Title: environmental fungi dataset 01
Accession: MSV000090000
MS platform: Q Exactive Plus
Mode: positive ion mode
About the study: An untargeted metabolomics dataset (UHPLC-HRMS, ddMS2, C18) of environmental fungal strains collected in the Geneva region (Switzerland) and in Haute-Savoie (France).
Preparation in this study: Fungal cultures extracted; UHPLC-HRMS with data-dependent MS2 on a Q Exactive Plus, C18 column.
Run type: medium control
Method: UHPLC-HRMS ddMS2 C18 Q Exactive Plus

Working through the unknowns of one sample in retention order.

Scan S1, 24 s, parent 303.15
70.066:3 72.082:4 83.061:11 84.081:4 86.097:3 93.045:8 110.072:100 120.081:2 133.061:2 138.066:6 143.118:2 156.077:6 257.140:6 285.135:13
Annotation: Unassigned.

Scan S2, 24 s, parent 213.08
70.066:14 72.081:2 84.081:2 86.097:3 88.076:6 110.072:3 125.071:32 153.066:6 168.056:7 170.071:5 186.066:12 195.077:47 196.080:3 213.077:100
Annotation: No confident match or formula.

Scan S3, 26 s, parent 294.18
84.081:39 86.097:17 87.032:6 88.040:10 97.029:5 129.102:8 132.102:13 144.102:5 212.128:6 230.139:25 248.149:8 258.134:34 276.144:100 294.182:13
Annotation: Unknown.

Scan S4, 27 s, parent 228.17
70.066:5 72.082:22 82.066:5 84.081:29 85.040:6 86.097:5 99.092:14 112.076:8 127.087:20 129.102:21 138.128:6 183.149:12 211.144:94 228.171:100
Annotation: No annotation.

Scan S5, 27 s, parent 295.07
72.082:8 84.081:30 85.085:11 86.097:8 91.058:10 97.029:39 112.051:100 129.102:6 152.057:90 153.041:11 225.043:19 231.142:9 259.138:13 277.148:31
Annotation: Unknown.

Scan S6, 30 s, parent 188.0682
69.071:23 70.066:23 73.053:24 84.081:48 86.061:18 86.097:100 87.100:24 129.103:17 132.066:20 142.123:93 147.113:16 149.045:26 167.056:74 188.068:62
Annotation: Unknown.

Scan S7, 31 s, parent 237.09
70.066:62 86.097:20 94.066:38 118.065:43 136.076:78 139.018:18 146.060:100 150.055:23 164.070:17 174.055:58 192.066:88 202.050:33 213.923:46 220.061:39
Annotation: Unknown.

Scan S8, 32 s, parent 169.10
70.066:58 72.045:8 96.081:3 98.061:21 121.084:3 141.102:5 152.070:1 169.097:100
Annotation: Unassigned.

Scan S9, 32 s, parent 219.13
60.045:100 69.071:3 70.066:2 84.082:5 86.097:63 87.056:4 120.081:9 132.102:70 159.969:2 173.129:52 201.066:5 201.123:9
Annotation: No annotation.

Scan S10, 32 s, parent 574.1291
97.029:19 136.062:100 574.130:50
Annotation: Not annotated.

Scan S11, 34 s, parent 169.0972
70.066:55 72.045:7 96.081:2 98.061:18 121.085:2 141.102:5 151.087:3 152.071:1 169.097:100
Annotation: Unassigned.

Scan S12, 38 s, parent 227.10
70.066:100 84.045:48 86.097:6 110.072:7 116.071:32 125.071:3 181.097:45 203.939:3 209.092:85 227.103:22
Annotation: Unassigned.

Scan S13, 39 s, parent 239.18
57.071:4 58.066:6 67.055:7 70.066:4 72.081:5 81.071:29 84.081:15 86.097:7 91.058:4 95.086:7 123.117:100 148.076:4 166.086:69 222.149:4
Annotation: Unknown.

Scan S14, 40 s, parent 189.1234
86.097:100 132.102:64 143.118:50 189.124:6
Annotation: Not annotated.

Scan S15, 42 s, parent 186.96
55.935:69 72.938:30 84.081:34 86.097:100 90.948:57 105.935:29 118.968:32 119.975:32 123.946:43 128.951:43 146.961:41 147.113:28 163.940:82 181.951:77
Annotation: Reads as inorganic or metal-containing ion. Estimated probability 0.80.

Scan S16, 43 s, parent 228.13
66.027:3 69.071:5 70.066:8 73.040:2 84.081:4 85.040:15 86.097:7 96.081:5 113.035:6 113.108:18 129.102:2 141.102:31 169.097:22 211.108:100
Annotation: Not annotated.

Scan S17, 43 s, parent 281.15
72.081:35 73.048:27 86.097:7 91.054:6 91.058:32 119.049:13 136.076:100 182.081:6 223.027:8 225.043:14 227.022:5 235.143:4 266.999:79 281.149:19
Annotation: Unassigned.

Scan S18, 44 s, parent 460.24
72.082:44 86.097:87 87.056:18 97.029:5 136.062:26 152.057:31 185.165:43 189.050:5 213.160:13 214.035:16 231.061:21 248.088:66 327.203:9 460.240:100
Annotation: Unassigned.

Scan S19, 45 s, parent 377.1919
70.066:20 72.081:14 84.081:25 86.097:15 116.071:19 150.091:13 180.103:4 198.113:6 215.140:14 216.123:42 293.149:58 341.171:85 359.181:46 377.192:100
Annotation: No annotation.

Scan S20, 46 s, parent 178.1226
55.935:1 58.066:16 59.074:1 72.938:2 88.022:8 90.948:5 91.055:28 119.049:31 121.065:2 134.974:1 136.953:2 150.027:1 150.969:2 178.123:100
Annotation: Unassigned.

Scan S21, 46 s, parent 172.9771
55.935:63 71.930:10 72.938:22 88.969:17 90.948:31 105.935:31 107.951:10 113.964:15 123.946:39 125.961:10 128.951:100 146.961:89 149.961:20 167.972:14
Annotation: Reads as inorganic or metal-containing ion. Estimated probability 0.80.

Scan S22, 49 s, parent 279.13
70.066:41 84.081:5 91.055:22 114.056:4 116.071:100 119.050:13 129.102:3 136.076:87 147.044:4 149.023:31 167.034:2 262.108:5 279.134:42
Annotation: Not annotated.

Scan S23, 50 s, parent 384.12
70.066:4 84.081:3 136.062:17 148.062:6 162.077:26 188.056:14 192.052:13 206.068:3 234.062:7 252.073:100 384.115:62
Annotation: Not annotated.

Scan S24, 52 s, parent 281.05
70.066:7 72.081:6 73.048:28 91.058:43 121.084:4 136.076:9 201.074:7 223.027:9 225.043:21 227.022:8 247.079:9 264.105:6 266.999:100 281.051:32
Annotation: Reads as siloxane background ion. Estimated probability 0.95.

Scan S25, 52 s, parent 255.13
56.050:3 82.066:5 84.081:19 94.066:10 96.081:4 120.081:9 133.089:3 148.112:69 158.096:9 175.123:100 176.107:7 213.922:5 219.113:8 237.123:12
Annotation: Unassigned.

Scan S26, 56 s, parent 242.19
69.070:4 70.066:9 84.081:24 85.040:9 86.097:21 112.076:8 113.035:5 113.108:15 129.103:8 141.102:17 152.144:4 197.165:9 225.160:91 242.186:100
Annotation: No confident match or formula.

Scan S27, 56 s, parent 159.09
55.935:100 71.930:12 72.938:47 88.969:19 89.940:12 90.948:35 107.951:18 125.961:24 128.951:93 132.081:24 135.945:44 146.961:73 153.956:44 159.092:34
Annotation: Reads as inorganic or metal-containing ion. Estimated probability 0.80.

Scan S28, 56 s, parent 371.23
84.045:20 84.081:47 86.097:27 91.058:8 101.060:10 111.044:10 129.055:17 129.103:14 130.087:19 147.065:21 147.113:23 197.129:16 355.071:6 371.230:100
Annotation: Unassigned.

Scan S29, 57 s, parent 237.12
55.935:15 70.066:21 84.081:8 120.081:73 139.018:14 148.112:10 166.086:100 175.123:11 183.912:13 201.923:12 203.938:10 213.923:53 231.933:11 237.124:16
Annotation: Not annotated.
